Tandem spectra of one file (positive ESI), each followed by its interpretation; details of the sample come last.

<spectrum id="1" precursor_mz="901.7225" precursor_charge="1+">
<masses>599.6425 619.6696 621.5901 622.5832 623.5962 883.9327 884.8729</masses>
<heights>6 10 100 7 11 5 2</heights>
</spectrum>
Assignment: The ion is C57H98NaO6+. This scan alone may not settle the call. RT 26.9 min.

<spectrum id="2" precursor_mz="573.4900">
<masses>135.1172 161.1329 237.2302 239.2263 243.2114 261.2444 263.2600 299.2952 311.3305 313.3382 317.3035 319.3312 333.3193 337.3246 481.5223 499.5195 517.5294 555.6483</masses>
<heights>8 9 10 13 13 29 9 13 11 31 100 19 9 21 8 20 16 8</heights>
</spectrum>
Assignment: Low-mass fragments fit 161.1329 C12H17+, 135.1172 C10H15+. RT 27.4 min.

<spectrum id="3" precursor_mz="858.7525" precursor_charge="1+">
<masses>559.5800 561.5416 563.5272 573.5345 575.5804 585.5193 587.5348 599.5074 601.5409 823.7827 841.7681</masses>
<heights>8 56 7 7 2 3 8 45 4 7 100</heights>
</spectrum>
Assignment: The ion is C54H100NO6+. RT 27.1 min.

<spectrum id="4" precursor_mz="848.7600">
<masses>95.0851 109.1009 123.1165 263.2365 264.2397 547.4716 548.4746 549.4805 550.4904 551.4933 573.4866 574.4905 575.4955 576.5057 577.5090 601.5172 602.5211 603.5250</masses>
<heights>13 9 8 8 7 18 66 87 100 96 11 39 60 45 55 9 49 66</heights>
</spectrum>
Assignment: The ion is C53H100NO6+. The selected precursor is its M+2 isotope peak. RT 27.2 min.

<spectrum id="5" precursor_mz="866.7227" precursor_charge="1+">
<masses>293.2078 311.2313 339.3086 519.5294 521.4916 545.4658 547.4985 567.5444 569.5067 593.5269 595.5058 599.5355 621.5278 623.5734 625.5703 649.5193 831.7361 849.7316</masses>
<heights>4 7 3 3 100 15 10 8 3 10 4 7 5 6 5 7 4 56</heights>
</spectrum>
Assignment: Best ion formula, uncertain: C55H96NO6+. RT 26.4 min.
Peaks:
521.4916 C34H65O3+
593.5269 C41H69O2+
595.5058 C40H67O3+
623.5734 C43H75O2+
649.5193 C43H69O4+

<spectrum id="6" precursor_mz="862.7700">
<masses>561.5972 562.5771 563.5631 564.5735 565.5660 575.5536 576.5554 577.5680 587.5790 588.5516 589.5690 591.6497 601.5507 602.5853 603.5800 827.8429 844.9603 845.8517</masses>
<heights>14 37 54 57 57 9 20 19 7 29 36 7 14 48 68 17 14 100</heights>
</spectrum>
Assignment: Best ion formula, uncertain: C54H102NO6+. The selected precursor is its M+2 isotope peak. RT 27.5 min.

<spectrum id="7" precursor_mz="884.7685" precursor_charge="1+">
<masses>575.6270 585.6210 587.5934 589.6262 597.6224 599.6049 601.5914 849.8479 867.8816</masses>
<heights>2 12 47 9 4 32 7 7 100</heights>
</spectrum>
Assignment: Best ion formula, uncertain: C56H102NO6+. Much of the strong signal is not assigned to this ion. RT 27.1 min.

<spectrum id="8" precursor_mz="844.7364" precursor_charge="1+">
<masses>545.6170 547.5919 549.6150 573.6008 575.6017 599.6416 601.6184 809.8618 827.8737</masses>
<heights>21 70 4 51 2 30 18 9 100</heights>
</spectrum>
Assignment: Best ion formula, uncertain: C53H98NO6+. RT 26.8 min.

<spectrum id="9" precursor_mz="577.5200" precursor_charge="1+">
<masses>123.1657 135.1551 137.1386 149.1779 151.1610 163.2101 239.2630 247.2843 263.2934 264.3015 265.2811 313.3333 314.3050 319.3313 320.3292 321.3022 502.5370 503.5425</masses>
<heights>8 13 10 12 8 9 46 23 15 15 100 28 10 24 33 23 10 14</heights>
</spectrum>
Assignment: The ion is C37H69O4+. This scan alone may not settle the call. RT 27.8 min.

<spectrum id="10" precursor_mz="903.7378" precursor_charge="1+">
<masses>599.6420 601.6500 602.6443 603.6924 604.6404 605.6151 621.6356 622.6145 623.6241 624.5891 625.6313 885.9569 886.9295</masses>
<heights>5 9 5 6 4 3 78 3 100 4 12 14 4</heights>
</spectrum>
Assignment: The ion is C57H100NaO6+. This scan alone may not settle the call. RT 27.4 min.

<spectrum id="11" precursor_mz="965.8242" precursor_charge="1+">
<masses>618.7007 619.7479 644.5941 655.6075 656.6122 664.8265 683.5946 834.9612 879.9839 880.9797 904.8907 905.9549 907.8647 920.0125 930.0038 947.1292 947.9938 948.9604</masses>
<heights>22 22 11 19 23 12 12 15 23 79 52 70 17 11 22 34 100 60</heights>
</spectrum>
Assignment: Best ion formula, uncertain: C61H109N2O6+. Another ion of the same compound would help confirm this. RT 27.7 min.

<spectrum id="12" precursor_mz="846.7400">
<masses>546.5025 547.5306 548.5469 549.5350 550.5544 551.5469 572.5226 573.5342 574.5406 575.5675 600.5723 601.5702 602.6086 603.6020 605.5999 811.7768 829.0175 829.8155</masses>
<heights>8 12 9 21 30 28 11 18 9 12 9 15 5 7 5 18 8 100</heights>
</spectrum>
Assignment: Best ion formula, uncertain: C53H98NO6+. The selected precursor is its M+2 isotope peak. RT 27.0 min.

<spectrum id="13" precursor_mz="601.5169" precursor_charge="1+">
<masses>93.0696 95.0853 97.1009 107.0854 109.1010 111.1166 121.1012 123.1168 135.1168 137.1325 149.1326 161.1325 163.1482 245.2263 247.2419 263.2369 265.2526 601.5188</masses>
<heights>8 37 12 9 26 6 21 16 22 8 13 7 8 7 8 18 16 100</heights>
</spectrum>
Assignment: Best ion formula, uncertain: C39H69O4+. Estimated probability 0.85. RT 27.8 min.
Peaks:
93.0696 C7H9+
95.0853 C7H11+
97.1009 C7H13+
107.0854 C8H11+
109.1010 C8H13+
111.1166 C8H15+
121.1012 C9H13+
123.1168 C9H15+
135.1168 C10H15+
137.1325 C10H17+
149.1326 C11H17+
161.1325 C12H17+
163.1482 C12H19+
245.2263 C18H29+
247.2419 C18H31+
263.2369 C18H31O+
265.2526 C18H33O+
601.5188 precursor

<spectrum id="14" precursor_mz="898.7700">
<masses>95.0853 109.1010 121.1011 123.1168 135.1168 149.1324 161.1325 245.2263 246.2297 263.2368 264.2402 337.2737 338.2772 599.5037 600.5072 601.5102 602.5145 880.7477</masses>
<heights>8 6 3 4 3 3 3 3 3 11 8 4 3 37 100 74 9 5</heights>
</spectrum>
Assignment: Best ion formula, uncertain: C57H102NO6+. The selected precursor is its M+2 isotope peak. RT 26.9 min.

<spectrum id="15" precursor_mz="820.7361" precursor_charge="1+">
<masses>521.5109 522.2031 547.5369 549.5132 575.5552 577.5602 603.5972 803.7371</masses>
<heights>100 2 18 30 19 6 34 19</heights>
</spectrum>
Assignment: The ion is C51H98NO6+. This scan alone may not settle the call. RT 27.2 min.

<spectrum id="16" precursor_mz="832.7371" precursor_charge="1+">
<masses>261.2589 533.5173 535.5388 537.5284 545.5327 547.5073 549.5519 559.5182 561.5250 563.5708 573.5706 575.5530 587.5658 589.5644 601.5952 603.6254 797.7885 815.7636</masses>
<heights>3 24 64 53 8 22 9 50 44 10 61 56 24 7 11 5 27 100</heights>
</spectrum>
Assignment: Best ion formula, uncertain: C52H98NO6+. RT 27.1 min.

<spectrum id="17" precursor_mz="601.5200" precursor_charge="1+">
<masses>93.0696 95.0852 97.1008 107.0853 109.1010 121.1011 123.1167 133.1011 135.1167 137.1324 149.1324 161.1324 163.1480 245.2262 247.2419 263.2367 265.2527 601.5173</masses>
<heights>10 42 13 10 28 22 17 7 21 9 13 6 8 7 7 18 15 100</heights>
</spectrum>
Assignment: C39H69O4+; most likely C39H70O5 as [M+H-H2O]+. No structure assigned. Estimated probability 0.85. RT 27.4 min.
Peaks:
93.0696 C7H9+
95.0852 C7H11+
97.1008 C7H13+
107.0853 C8H11+
109.1010 C8H13+
121.1011 C9H13+
123.1167 C9H15+
133.1011 C10H13+
135.1167 C10H15+
137.1324 C10H17+
149.1324 C11H17+
161.1324 C12H17+
163.1480 C12H19+
245.2262 C18H29+
247.2419 C18H31+
263.2367 C18H31O+
265.2527 C18H33O+
601.5173 precursor

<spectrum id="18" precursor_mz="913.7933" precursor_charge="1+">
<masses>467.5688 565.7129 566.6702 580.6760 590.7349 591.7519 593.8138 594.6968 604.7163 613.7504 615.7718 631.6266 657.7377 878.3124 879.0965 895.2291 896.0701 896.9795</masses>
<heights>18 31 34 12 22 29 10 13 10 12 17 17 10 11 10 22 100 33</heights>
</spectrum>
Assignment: Best ion formula, uncertain: C57H105N2O6+. Another ion of the same compound would help confirm this. RT 27.3 min.

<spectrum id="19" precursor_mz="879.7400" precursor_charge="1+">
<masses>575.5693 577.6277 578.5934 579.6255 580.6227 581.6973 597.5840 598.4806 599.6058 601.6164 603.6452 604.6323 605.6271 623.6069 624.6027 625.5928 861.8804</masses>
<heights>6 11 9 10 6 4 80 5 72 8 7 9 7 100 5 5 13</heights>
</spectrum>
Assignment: The ion is C55H100NaO6+. This scan alone may not settle the call. RT 27.8 min.

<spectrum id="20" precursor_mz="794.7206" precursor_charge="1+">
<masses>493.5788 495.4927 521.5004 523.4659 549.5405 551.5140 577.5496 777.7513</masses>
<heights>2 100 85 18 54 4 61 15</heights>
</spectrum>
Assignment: Best ion formula, uncertain: C49H96NO6+. Much of the strong signal is not assigned to this ion. RT 27.2 min.

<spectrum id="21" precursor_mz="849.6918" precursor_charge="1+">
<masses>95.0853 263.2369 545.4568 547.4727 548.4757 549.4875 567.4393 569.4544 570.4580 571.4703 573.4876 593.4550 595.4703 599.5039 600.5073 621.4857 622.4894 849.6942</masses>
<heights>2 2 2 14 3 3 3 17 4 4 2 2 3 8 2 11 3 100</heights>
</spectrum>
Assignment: Best ion formula, uncertain: C53H94NaO6+. RT 26.8 min.
Peaks:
95.0853 C7H11+
263.2369 C18H31O+
545.4568 C35H61O4+
547.4727 C35H63O4+
549.4875 C35H65O4+
573.4876 C37H65O4+
593.4550 C37H62NaO4+
599.5039 C39H67O4+
621.4857 C39H66NaO4+
849.6942 precursor

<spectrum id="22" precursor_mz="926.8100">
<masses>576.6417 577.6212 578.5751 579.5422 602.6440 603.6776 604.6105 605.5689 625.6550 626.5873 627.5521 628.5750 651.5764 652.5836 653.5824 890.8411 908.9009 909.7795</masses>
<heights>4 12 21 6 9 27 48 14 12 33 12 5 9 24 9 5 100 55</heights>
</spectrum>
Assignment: Best ion formula, uncertain: C59H108NO6+. This scan alone may not settle the call. RT 27.6 min.

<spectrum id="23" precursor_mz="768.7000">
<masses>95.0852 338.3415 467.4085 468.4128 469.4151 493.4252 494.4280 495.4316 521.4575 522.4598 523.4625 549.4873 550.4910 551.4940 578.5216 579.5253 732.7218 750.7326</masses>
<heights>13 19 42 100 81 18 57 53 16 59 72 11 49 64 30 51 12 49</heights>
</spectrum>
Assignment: Precursor loses HCl to 732.7218. Low-mass fragments fit 95.0852 C7H11+. RT 26.7 min.

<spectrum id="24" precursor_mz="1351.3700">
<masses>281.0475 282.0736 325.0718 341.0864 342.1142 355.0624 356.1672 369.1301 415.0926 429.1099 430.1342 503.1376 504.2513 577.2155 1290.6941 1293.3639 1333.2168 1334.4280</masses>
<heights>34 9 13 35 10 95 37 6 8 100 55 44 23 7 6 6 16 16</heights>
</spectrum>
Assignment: Likely siloxane background ion. This scan alone may not settle the call. Estimated probability 0.93. RT 26.5 min.

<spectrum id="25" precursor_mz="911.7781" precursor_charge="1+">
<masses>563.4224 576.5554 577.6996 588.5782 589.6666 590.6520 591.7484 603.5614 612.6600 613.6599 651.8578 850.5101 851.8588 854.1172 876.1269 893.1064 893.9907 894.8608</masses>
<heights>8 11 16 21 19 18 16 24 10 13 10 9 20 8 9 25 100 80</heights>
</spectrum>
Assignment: Best ion formula, uncertain: C57H103N2O6+. Another ion of the same compound would help confirm this. RT 27.0 min.

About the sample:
Mass spectrometer: LTQ Velos ETD
Run type: pooled QC
Method: LC-MS/MS lipidomics positive mode
Data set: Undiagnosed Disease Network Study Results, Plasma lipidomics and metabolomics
